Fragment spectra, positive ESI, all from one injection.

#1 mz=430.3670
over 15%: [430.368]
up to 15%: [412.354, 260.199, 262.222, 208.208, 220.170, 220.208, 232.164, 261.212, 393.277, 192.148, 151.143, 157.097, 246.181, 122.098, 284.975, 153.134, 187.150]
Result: Best ion formula, uncertain: C28H48NO2+. tR 285 s.

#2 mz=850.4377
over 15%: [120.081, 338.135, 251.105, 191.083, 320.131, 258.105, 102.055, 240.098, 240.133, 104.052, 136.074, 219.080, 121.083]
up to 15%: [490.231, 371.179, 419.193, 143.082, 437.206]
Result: By mass alone: 120.081 C8H10N+, 102.055 C4H8NO2+. tR 307 s.

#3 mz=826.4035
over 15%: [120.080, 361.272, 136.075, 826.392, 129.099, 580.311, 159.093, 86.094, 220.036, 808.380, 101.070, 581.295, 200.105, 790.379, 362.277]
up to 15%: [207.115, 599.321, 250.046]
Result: Mass differences fit 2 H2O to 790.379. By mass alone: 120.080 C8H10N+, 101.070 C4H9N2O+. tR 358 s.

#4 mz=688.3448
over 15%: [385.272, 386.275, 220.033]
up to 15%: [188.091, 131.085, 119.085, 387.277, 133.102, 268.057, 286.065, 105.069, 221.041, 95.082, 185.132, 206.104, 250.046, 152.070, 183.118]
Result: Best ion formula, uncertain: C33H55NO12P+. Estimated probability 0.66. tR 370 s.
Peak assignments: 105.069 = C8H9+; 119.085 = C9H11+; 131.085 = C10H11+; 188.091 = C8H14NO4+; 221.041 = C4H14O8P+; 268.057 = C8H15NO7P+
Possible structures for C33H54NO12P [M+H]+ (probability): 33% CCC=CCC=CCC=CCC=CCC=CCC=CCCC(=O)OC(CO)COP(=O)(O)OCCNCC1(O)OCC(O)C(O)C1O; 14% CCC=CCC=CCC=CCC=CCC=CCC=CCCC(=O)OCC(O)COP(=O)(O)OCCNCC1(O)OCC(O)C(O)C1O; 53% none of these

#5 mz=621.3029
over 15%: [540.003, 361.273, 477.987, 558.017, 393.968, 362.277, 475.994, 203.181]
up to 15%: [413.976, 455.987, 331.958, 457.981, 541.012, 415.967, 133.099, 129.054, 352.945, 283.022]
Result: Composition C29H50O12P+; not identified further. Much of the strong signal is not assigned to this ion. tR 371 s.

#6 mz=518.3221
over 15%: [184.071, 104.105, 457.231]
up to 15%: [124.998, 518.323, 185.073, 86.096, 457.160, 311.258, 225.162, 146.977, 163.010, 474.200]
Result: Composition C26H49NO7P+; not identified further. A better scan would help confirm this. tR 377 s.

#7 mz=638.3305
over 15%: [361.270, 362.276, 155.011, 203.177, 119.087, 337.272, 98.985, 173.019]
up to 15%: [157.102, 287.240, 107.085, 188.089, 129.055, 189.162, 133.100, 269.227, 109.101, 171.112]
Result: Best ion formula, uncertain: C29H53NO12P+. Another ion of the same compound would help confirm this. tR 377 s.

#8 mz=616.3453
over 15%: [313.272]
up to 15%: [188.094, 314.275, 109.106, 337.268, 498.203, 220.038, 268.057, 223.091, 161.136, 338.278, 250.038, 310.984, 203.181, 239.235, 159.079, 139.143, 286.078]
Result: Best ion formula, uncertain: C27H55NO12P+. Likely class: Glycerophospholipids. Estimated probability 0.76. tR 377 s.
Peak assignments: 159.079 = C11H11O+; 239.235 = C16H31O+; 268.057 = C8H15NO7P+; 313.272 = C19H37O3+

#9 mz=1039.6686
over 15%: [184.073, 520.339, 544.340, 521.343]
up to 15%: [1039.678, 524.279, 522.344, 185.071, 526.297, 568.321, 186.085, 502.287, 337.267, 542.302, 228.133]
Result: Best ion formula, uncertain: C52H101N2O14P2+. Much of the strong signal is not assigned to this ion. tR 383 s.

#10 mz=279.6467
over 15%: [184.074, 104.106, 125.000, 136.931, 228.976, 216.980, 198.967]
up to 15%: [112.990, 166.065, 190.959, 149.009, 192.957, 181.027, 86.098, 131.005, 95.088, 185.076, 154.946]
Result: No annotation. tR 385 s.

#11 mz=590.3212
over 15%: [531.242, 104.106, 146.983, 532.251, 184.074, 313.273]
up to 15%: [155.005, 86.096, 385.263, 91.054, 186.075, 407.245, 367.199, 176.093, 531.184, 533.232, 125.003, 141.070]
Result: Best ion formula, uncertain: C30H50NNaO7P+. The call may need more than this one scan. tR 389 s.

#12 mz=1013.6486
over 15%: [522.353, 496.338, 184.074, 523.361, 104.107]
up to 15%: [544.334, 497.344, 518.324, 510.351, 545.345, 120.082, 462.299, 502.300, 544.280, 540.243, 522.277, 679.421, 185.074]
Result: Composition C48H100N2NaO14P2+; not identified further. Estimated probability 0.96. tR 404 s.
Peak assignments: 104.107 = C5H14NO+

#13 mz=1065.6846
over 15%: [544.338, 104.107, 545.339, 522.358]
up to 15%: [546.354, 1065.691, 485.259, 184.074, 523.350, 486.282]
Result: Composition C52H104N2NaO14P2+; not identified further. Much of the strong signal is not assigned to this ion. tR 412 s.

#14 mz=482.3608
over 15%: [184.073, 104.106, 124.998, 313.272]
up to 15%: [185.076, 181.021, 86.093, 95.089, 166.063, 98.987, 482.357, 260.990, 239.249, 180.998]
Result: Probably LPC O-16:0, C24H52NO6P, as [M+H]+. Estimated probability 0.73. tR 413 s.
Peak assignments: 104.106 = C5H14NO+; 166.063 = C5H13NO3P+; 313.272 = C19H37O3+; 482.357 = C24H53NO6P+ (precursor)

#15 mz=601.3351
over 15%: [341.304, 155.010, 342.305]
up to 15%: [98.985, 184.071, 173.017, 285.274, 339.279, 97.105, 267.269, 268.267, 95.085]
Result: Probably LPI 18:0, C27H53O12P, as [M+H]+. Estimated probability 0.75. tR 426 s.
Peak assignments: 98.985 = H4O4P+; 155.010 = C3H8O5P+; 341.304 = C21H41O3+

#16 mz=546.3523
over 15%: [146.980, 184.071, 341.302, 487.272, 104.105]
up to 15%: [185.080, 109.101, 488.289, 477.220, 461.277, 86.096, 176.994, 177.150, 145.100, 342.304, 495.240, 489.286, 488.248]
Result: Composition C26H54NNaO7P+; not identified further. tR 436 s.

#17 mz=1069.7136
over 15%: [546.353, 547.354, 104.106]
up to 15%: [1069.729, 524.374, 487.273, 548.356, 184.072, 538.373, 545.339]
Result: Composition C52H108N2NaO14P2+; not identified further. Much of the strong signal is not assigned to this ion. tR 443 s.

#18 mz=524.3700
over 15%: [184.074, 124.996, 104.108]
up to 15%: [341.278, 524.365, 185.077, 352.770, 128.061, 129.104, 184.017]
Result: Composition C26H55NO7P+; not identified further. Likely class: Glycerophospholipids. A better scan would help confirm this. Estimated probability 0.98. tR 461 s.

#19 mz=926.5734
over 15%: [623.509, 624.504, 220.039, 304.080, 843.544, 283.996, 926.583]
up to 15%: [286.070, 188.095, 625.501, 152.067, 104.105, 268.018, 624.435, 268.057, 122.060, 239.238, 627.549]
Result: [M+H]+ of C49H84NO13P; a weak lead is CCC=CCC=CCC=CCC=CCC=CCC=CCCC(=O)OC(COC(=O)CCCCCCCCCCCCCCC)COP(=O)(O)OCCNCC1(O)OCC(O)C(O)C1O or something close to it. Estimated probability 0.51. tR 523 s.
Peak assignments: 122.060 = C7H8NO+; 268.057 = C8H15NO7P+; 283.996 = C10H7NO7P+; 286.070 = C15H12NO5+; 623.509 = C34H71O9+; 624.504 = C33H70NO9+; 625.501 = C37H69O7+; 926.583 = C49H85NO13P+ (precursor)
Possible structures for C49H84NO13P [M+H]+ (probability): 51% CCC=CCC=CCC=CCC=CCC=CCC=CCCC(=O)OC(COC(=O)CCCCCCCCCCCCCCC)COP(=O)(O)OCCNCC1(O)OCC(O)C(O)C1O; 49% none of these

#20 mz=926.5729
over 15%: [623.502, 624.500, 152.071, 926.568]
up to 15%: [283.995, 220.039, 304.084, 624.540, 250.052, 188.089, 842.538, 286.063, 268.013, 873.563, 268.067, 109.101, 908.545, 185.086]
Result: Best ion formula, uncertain: C49H85NO13P+. Estimated probability 0.80. tR 525 s.
Peak assignments: 109.101 = C8H13+; 152.071 = C8H10NO2+; 268.067 = C8H14NO9+; 283.995 = C10H7NO7P+; 304.084 = C16H17O4P+•; 926.568 = C49H85NO13P+ (precursor)

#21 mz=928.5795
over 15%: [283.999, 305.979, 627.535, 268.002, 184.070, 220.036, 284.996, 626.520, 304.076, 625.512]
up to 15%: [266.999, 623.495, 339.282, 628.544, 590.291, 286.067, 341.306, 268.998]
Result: Unassigned. tR 567 s.

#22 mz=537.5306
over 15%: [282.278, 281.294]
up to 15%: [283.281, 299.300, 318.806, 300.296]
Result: [M+H]+ of C34H68N2O2; a weak lead is N-[2-(hexadecanoylamino)ethyl]hexadecanamide, CCCCCCCCCCCCCCCC(=O)NCCNC(=O)CCCCCCCCCCCCCCC or something close to it. Estimated probability 0.68. tR 607 s.
Peak assignments: 281.294 = C18H37N2+; 282.278 = C18H36NO+
Possible structures for C34H68N2O2 [M+H]+ (probability): 68% N-[2-(hexadecanoylamino)ethyl]hexadecanamide, CCCCCCCCCCCCCCCC(=O)NCCNC(=O)CCCCCCCCCCCCCCC; 32% none of these

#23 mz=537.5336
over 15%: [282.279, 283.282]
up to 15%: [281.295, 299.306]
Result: [M+H]+ of C34H68N2O2; a weak lead is N-[2-(hexadecanoylamino)ethyl]hexadecanamide, CCCCCCCCCCCCCCCC(=O)NCCNC(=O)CCCCCCCCCCCCCCC or something close to it. Likely class: Fatty Acyls. Estimated probability 0.68. tR 614 s.
Peak assignments: 281.295 = C18H37N2+; 282.279 = C18H36NO+; 299.306 = C18H39N2O+
Possible structures for C34H68N2O2 [M+H]+ (probability): 68% N-[2-(hexadecanoylamino)ethyl]hexadecanamide, CCCCCCCCCCCCCCCC(=O)NCCNC(=O)CCCCCCCCCCCCCCC; 32% none of these

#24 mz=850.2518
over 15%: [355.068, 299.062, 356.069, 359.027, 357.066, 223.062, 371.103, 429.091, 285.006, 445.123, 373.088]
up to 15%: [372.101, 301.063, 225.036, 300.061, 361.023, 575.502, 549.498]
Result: Likely siloxane background ion. Estimated probability 0.95. tR 644 s.

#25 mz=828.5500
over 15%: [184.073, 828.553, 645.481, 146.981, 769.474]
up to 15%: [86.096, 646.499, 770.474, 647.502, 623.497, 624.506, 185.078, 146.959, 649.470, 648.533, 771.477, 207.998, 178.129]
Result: Best ion formula, uncertain: C46H80NNaO8P+. Estimated probability 0.89. tR 792 s.
Peak assignments: 86.096 = C5H12N+; 146.981 = C2H5NaO4P+; 207.998 = C3H8NNaO6P+; 649.470 = C40H67NaO3P+; 769.474 = C43H71NaO8P+ loss of C3H9N; 770.474 = C42H70NNaO8P+ loss of C4H10; 828.553 = C46H80NNaO8P+ (precursor)

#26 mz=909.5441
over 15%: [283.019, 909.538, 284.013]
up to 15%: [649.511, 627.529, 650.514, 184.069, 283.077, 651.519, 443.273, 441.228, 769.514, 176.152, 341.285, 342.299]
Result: A weak lead: PI 38:4, C47H83O13P, [M+Na]+. Estimated probability 0.51. tR 793 s.
Peak assignments: 283.019 = C6H13NaO9P+; 283.077 = C11H16NaO7+; 627.529 = C39H72NaO4+; 909.538 = C47H83NaO13P+ (precursor)

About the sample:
Species: Mus musculus
MS platform: maXis
Treatment: antibiotics and bile acid gavage
Material: liver
Dataset: Antibiotic Mice Liver data
Tags: Antibiotics, Gavage, Bile acids
